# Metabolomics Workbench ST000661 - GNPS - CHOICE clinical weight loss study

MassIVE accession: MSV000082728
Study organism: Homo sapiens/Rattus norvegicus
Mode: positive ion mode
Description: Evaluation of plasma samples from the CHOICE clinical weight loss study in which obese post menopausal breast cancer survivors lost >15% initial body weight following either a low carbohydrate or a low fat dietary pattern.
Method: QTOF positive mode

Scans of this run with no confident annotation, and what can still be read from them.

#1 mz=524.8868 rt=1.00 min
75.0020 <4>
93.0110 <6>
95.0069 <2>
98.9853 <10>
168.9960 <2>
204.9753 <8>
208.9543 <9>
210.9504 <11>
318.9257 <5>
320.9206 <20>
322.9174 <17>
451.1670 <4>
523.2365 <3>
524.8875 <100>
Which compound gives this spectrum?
Likely inorganic or metal-containing ion.

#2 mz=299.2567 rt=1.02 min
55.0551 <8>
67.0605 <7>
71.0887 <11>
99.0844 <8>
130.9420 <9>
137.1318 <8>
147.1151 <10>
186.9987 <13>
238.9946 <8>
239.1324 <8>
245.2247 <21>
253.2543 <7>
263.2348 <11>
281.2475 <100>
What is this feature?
Neutral losses: H2O to 281.2475, 3 H2O to 245.2247. Formula candidates: C18H35O3+, score 0.92. If C18H35O3+: peaks explained: 281.2475 C18H33O2+, 253.2543 C17H33O+, 137.1318 C10H17+, 55.0551 C4H7+. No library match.

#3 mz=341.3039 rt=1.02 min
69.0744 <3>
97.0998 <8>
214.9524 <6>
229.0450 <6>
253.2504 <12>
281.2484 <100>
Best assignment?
Formula candidates: C21H41O3+, score 0.49. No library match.

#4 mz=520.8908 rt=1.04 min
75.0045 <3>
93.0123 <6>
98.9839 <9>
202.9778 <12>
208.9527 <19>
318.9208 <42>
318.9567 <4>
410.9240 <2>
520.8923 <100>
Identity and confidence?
Likely inorganic or metal-containing ion.

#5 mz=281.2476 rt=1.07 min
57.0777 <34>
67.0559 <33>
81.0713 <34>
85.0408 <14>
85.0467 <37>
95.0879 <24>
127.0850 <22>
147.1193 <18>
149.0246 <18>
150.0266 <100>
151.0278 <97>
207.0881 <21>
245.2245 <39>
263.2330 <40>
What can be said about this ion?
Ion formula probably C18H33O2+. A better scan would help confirm this. Much of the strong signal is not assigned to this ion.

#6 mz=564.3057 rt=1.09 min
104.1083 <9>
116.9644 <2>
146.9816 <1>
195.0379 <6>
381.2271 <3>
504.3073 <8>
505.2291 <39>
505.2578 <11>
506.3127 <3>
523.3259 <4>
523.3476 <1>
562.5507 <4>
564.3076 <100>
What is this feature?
Ion formula probably C28H48NNaO7P+. A better scan would help confirm this.

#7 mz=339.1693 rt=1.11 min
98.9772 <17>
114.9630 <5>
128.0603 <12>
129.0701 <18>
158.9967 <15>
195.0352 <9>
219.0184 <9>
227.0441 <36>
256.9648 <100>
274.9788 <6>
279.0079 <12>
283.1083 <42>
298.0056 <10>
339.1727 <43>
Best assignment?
Neutral losses: C4H8 to 283.1083. Small ions: 129.0701 C10H9+. No confident formula. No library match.

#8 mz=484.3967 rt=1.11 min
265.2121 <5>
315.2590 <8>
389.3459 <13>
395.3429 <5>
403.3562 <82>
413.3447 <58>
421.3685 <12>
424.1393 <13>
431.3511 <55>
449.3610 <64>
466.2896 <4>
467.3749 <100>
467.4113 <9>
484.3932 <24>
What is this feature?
Ion formula probably C28H54NO5+.
Peaks: 467.3749: C28H51O5+ (NH3 lost) | 449.3610: C28H49O4+ (H2O + NH3 lost) | 431.3511: C28H47O3+ (2 H2O + NH3 lost) | 421.3685: C27H49O3+ (CH5NO2 lost) | 403.3562: C27H47O2+ (CH7NO3 lost)

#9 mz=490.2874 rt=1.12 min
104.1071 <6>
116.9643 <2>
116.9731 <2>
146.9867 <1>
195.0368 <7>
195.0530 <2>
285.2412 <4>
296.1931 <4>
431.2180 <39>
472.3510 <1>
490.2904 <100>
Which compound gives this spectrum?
A weak lead: LPC 14:0, C22H46NO7P, [M+Na]+.
Peaks: 490.2904: precursor | 431.2180: C19H37NaO7P+ (C3H9N lost) | 285.2412: C17H33O3+ | 116.9731: C3H2O3P+ | 104.1071: C5H14NO+

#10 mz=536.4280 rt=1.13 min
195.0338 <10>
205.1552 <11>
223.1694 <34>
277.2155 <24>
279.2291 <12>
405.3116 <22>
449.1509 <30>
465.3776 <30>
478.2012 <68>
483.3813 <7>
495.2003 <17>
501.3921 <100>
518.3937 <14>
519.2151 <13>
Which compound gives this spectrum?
Ion formula probably C32H58NO5+. A better scan would help confirm this.

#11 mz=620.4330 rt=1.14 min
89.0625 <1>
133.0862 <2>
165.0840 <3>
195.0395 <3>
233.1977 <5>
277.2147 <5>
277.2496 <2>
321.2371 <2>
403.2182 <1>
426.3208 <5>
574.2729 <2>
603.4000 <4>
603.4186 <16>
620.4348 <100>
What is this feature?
Composition C32H62NO10+; not identified further. A better scan would help confirm this.

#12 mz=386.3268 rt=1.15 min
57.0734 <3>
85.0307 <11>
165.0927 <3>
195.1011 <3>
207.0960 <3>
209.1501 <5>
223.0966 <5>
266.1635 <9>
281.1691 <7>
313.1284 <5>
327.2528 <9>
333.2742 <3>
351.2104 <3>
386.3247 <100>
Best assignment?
Ion formula probably C22H44NO4+. A better scan would help confirm this.

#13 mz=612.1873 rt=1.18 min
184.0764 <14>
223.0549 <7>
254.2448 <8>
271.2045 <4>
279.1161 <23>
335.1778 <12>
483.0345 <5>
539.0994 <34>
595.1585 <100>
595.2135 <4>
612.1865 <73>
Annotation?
Formula candidates: C22H34N3O17+, score 0.44; C34H30NO10+, score 0.23. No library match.

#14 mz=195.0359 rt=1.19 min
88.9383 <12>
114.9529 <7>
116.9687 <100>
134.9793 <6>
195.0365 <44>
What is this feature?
Likely inorganic or metal-containing ion.

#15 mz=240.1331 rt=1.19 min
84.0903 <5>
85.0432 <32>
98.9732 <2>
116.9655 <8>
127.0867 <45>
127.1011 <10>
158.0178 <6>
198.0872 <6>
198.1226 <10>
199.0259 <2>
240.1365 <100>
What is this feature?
Neutral losses: C2H2O to 198.1226, C3H6 to 198.0872. No confident formula. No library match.

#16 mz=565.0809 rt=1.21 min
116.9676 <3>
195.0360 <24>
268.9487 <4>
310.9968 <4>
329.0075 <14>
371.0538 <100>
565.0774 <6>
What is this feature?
Formula candidates: C27H22N2O8PS+, score 0.10. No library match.

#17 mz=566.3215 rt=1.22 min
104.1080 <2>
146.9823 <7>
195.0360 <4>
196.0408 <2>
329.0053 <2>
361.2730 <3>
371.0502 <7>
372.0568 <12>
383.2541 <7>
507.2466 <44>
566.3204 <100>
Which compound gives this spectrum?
Likely formula C28H50NO7P ([M+Na]+, ion C28H50NNaO7P+). Likely class: Glycerophospholipids.
Peaks: 566.3204: precursor | 507.2466: C25H41NaO7P+ (C3H9N lost) | 146.9823: C2H5NaO4P+ | 104.1080: C5H14NO+

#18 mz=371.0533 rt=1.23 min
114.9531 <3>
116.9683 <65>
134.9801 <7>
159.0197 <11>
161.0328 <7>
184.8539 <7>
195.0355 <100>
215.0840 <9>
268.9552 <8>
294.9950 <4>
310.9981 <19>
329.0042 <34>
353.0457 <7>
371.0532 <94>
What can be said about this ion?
Likely metal adduct ion.

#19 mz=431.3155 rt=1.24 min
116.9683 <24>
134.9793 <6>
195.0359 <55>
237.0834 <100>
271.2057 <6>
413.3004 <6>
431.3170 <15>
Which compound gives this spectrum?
Ion formula probably C27H43O4+. The call may need more than this one scan. Much of the strong signal is not assigned to this ion.

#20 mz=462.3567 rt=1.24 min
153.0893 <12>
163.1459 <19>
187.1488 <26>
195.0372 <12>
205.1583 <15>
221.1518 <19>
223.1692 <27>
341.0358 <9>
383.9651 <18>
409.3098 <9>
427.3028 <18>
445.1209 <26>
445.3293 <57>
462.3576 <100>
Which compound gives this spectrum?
Ion formula probably C28H48NO4+.

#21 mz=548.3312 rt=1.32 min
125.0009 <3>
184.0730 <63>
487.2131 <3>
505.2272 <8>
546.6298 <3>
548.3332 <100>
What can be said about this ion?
Ion formula probably C27H51NO8P+.
Peaks: 548.3332: precursor | 184.0730: C5H15NO4P+ | 125.0009: C2H6O4P+

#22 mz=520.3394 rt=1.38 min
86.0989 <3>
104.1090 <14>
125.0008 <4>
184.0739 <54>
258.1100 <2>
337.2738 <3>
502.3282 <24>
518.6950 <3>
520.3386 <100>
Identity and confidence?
A weak lead: LPC 18:2, C26H50NO7P, [M+H]+.
Peaks: 520.3386: precursor | 502.3282: C26H49NO6P+ (H2O lost) | 337.2738: C21H37O3+ (C5H14NO4P lost) | 184.0739: C5H15NO4P+ | 125.0008: C2H6O4P+

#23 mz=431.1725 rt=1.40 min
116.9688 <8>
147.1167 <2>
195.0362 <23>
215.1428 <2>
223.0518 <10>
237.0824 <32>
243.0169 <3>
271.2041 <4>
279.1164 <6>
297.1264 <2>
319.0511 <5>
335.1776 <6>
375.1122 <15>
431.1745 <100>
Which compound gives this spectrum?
Neutral losses: C4H8 to 375.1122. Small ions: 147.1167 C11H15+. No confident formula. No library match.

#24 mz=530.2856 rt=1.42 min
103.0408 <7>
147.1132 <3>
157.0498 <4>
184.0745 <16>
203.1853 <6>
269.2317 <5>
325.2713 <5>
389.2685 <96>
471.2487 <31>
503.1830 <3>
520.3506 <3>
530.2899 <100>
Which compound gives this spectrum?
Ion formula probably C26H45NO8P+. Another ion of the same compound would help confirm this.
Peaks: 530.2899: precursor | 471.2487: C24H40O7P+ (C2H5NO lost) | 389.2685: C24H37O4+ (C2H8NO4P lost) | 184.0745: C5H15NO4P+

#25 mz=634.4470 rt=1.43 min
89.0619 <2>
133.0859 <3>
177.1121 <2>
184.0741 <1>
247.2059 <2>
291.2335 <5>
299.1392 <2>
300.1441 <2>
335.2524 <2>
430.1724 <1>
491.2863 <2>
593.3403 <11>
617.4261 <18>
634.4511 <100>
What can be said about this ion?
Likely Nonoxynol-9, CCCCCCCCCc1ccc(OCCOCCOCCOCCOCCOCCOCCOCCOCCO)cc1 (C33H60O10, [M+NH4]+).
Peaks: 634.4511: precursor | 617.4261: C33H61O10+ (NH3 lost) | 491.2863: C24H43O10+ (piece *c1ccc(OCCOCCOCCOCCOCCOCCOCCOCCOCCO)cc1) | 300.1441: C14H22NO6+ | 291.2335: C19H31O2+ (piece *CCOCCOc1ccc(CCCCCCCCC)cc1) | 247.2059: C17H27O+ (piece *CCOc1ccc(CCCCCCCCC)cc1) | 177.1121: C8H17O4+ (piece *CCOCCOCCOCCO) | 133.0859: C6H13O3+ (piece *CCOCCOCCO)
Possible structures for C33H60O10 [M+NH4]+ (probability): Nonoxynol-9, CCCCCCCCCc1ccc(OCCOCCOCCOCCOCCOCCOCCOCCOCCO)cc1 76% | not listed 24%

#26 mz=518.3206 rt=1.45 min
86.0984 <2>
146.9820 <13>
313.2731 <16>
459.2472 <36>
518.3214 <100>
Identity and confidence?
A weak lead: LPC 16:0, C24H50NO7P, [M+Na]+.
Peaks: 518.3214: precursor | 459.2472: C21H41NaO7P+ (C3H9N lost) | 313.2731: C19H37O3+ | 146.9820: C2H5NaO4P+

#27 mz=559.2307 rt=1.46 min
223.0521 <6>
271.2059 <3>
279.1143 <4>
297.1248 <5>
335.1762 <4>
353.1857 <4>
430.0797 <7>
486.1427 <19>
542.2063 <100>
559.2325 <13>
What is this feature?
Neutral losses: NH3 to 542.2063. Formula candidates: C32H32N4NaO4+, score 0.14. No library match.

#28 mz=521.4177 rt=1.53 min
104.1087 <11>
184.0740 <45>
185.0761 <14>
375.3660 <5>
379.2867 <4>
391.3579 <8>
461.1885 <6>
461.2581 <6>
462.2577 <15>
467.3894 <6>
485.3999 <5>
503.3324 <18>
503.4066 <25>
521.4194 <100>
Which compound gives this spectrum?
Neutral losses: H2O to 503.4066, 2 H2O to 485.3999, 3 H2O to 467.3894. No confident formula. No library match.

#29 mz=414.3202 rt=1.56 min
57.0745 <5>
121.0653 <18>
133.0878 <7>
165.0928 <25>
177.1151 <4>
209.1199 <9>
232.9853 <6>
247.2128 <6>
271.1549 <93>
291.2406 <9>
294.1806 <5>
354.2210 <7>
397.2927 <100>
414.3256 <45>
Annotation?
Likely formula C23H40O5 ([M+NH4]+, ion C23H44NO5+).
Peaks: 414.3256: precursor | 397.2927: C23H41O5+ (NH3 lost) | 271.1549: C14H23O5+ (C9H21N lost) | 121.0653: C8H9O+
Possible structures for C23H40O5 [M+NH4]+ (probability): CCCCCCC(C)(C)c1ccc(OCCOCCOCCOCCO)cc1 30% | not listed 70%
